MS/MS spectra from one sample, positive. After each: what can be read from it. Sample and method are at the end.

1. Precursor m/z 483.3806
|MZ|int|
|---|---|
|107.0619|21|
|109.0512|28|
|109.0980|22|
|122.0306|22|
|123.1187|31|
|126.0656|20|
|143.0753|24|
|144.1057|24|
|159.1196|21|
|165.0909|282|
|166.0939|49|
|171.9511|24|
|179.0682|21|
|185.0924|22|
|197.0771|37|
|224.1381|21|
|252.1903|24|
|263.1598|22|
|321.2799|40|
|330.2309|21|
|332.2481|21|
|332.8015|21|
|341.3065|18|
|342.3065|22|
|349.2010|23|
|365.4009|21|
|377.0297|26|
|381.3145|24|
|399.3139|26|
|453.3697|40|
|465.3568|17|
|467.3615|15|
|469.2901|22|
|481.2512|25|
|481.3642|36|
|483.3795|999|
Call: Best ion formula, uncertain: C30H52NaO3+. (p = 0.52). Elutes at 340 s.
Peak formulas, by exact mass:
165.0909: C10H13O2+
179.0682: C8H12NaO3+
321.2799: C21H37O2+
341.3065: C21H41O3+
453.3697: C29H50NaO2+ (CH2O lost)
483.3795: precursor

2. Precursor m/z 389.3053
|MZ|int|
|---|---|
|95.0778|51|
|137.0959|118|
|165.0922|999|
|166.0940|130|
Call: C25H41O3+; most likely C25H40O3 as [M+H]+. No structure assigned. A better scan would help confirm this. (p = 0.83). Elutes at 342 s.
Peak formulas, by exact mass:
137.0959: C9H13O+
165.0922: C10H13O2+
Candidates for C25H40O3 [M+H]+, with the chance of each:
CC(=O)C(C)CCCC(C)CCCC1(C)CCc2c(C)c(O)c(C)c(C)c2O1: 36%
CCCCCCCCCCC1(C)CCc2c(C)c(OC(C)=O)c(C)c(C)c2O1: 4%
something else: 60%

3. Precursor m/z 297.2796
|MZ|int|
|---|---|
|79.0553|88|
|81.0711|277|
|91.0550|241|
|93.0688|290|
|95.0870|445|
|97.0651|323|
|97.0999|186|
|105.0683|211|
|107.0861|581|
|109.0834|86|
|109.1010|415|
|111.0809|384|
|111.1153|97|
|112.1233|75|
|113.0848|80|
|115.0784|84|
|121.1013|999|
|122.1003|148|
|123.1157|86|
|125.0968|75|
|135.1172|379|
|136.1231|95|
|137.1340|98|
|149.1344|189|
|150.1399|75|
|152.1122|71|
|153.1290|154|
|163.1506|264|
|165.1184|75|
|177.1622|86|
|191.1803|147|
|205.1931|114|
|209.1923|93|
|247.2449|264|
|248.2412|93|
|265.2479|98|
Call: Probably FA 18:1 methyl ester, C19H36O2, as [M+H]+. A better scan would help confirm this. (p = 0.81). Elutes at 345 s.
Peak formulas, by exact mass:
79.0553: C6H7+
81.0711: C6H9+
91.0550: C7H7+
97.0651: C6H9O+
107.0861: C8H11+
109.1010: C8H13+
111.0809: C7H11O+
121.1013: C9H13+
125.0968: C8H13O+
135.1172: C10H15+

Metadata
Sample origin: Mus musculus
MS platform: impact
Genotype: ApoE knockout
Material: feces
Project: ApoE-Knockout Mice Hypoxia Antibiotics
Repository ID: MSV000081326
